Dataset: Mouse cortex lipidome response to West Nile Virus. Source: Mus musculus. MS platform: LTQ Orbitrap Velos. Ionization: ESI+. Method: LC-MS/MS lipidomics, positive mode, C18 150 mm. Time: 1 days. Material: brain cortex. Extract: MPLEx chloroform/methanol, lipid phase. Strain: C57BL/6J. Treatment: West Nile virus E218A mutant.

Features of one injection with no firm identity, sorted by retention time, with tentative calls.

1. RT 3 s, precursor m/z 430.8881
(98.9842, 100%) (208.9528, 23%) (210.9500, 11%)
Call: Reads as inorganic or metal-containing ion. Estimated probability 0.80.

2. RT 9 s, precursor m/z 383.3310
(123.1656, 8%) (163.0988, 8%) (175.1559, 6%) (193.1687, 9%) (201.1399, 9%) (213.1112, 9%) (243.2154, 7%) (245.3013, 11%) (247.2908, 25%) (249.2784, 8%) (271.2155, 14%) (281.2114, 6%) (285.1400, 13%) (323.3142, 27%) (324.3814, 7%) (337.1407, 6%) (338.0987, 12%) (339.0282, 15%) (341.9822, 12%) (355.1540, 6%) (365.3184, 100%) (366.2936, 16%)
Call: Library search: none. Formula candidates: C27H43O+, score 0.31.

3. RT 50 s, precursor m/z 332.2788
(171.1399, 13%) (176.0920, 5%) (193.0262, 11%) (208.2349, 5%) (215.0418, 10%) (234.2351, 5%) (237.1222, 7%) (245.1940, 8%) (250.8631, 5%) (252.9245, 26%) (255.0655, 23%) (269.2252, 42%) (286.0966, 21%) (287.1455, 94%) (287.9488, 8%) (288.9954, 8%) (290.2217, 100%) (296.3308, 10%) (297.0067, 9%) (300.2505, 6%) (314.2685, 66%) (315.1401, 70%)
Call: Best ion formula, uncertain: C18H38NO4+. Some main peaks are unassigned, so the spectrum may be mixed.

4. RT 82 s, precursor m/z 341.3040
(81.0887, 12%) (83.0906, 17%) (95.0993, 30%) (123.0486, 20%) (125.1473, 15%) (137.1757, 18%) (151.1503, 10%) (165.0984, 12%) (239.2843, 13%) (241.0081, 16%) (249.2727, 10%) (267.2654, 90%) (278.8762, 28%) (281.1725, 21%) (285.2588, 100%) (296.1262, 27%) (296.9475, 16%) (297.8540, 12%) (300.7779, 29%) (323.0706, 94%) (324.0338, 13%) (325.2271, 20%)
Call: Best ion formula, uncertain: C21H41O3+. Some main peaks are unassigned, so the spectrum may be mixed.

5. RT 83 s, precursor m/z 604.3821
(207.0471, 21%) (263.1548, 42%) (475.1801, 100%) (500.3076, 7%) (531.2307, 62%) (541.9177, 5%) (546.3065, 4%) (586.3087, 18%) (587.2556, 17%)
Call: Composition C34H54NO8+; not identified further. This scan alone may not settle the call. Some main peaks are unassigned, so the spectrum may be mixed.

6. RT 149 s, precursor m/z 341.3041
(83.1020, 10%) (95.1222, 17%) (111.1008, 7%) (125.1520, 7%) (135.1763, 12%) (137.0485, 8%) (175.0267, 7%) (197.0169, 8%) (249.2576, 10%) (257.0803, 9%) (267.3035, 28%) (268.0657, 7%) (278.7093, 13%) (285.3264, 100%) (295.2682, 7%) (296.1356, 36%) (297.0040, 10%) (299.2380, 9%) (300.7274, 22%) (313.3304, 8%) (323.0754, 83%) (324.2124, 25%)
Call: Best ion formula, uncertain: C21H41O3+. Some main peaks are unassigned, so the spectrum may be mixed.

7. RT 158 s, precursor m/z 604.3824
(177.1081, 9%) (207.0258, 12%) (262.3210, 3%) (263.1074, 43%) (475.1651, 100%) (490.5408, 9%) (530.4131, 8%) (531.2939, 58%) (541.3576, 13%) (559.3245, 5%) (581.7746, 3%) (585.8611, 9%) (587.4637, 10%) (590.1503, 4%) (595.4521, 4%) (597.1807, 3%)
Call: Composition C34H54NO8+; not identified further. This scan alone may not settle the call.

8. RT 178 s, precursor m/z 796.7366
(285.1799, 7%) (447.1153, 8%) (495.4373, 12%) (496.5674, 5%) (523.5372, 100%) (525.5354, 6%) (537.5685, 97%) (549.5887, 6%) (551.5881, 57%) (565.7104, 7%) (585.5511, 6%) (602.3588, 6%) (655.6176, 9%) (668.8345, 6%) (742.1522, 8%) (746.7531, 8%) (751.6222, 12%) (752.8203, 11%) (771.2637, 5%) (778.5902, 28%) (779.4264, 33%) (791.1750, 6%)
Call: Best ion formula, uncertain: C49H98NO6+.

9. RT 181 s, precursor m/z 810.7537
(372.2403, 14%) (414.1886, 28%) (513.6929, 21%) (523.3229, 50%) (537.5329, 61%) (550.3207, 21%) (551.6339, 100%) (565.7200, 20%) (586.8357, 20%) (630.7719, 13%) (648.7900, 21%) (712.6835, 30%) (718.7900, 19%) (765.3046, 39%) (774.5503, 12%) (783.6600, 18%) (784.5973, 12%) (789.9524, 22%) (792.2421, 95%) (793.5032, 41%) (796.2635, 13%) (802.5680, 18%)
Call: Best ion formula, uncertain: C50H100NO6+.

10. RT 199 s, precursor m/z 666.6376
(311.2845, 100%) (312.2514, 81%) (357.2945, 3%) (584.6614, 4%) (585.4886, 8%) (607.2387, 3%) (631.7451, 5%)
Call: Best ion formula, uncertain: C42H84NO4+.

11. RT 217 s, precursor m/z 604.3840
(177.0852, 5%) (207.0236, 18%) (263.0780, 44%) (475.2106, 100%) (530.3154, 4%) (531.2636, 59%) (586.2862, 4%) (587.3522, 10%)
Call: Composition C34H54NO8+; not identified further. This scan alone may not settle the call. Some main peaks are unassigned, so the spectrum may be mixed.

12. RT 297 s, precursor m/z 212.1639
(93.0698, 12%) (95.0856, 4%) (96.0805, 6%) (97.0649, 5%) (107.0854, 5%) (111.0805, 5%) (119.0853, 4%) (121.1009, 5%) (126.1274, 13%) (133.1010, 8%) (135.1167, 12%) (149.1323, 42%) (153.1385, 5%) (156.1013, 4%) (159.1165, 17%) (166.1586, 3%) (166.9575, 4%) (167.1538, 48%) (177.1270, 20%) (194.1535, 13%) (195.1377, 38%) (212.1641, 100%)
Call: Composition C12H22NO2+; not identified further. Estimated probability 0.98.
Annotated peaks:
93.0698 C7H9+
95.0856 C7H11+
96.0805 C6H10N+
97.0649 C6H9O+
107.0854 C8H11+
111.0805 C7H11O+
119.0853 C9H11+ loss of C3H11NO2
121.1009 C9H13+ loss of C3H9NO2
126.1274 C8H16N+ loss of C4H6O2
133.1010 C10H13+ loss of C2H9NO2
135.1167 C10H15+ loss of C2H7NO2
149.1323 C11H17+ loss of CH5NO2
156.1013 C8H14NO2+ loss of C4H8
159.1165 C12H15+ loss of 2 H2O + NH3
166.1586 C11H20N+ loss of CH2O2
177.1270 C12H17O+ loss of H2O + NH3
194.1535 C12H20NO+ loss of H2O
195.1377 C12H19O2+ loss of NH3
212.1641 C12H22NO2+ (precursor)

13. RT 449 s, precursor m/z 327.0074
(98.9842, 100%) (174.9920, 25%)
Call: Best ion formula, uncertain: C9H19Cl3O4P+.

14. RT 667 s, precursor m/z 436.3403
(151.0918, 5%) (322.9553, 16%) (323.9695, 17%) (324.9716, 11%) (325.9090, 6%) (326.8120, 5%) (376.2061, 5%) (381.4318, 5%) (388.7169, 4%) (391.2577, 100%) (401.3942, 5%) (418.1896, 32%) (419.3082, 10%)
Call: Best ion formula, uncertain: C26H46NO4+. Some main peaks are unassigned, so the spectrum may be mixed.

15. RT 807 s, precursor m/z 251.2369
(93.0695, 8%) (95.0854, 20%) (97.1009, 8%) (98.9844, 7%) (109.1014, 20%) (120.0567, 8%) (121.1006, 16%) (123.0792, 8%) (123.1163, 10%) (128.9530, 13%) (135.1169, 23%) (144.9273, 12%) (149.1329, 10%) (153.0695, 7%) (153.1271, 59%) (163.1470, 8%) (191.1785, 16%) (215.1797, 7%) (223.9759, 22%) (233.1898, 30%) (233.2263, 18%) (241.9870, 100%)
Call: Composition C17H31O+; not identified further.

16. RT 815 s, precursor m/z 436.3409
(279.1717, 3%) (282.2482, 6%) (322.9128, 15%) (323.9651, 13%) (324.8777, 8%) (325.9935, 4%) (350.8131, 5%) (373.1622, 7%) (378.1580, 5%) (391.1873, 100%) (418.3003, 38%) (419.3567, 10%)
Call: Best ion formula, uncertain: C26H46NO4+. Some main peaks are unassigned, so the spectrum may be mixed.

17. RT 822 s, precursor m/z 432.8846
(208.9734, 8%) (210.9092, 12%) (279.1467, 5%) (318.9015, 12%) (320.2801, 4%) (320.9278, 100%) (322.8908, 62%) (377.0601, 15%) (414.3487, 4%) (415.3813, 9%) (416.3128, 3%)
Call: Reads as inorganic or metal-containing ion. This scan alone may not settle the call. Estimated probability 0.78.

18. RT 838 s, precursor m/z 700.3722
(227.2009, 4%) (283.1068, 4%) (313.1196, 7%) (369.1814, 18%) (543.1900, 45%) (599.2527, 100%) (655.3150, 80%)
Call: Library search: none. Formula candidates: C44H50N3O5+, score 0.11. Losses from the precursor: C2H7N to 655.3150.

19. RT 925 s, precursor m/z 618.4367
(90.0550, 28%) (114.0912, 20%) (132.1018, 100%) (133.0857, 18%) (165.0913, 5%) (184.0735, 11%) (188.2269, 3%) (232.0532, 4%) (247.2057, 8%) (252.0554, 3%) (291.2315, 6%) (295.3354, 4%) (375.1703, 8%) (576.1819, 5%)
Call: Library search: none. No confident formula. Low-mass fragments fit 165.0913 C10H13O2+, 133.0857 C6H13O3+, 132.1018 C6H14NO2+, 114.0912 C6H12NO+, 90.0550 C3H8NO2+. Often a marker: 133.0857 (polyethylene glycol unit); isomers are possible.

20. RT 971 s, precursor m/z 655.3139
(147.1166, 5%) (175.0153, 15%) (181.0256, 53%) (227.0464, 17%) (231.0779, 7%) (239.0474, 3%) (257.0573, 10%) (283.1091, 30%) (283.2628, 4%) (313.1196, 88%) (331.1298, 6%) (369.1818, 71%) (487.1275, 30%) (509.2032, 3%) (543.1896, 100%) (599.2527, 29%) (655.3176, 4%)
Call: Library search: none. Formula candidates: C40H44N2NaO5+, score 0.20. Losses from the precursor: C4H8 to 599.2527.

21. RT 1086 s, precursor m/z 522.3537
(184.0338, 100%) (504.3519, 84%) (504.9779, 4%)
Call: Best ion formula, uncertain: C26H53NO7P+. Another ion of the same compound would help confirm this. Some main peaks are unassigned, so the spectrum may be mixed.

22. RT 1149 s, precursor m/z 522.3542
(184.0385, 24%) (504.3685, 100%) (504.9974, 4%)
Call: Best ion formula, uncertain: C26H53NO7P+. Some main peaks are unassigned, so the spectrum may be mixed.
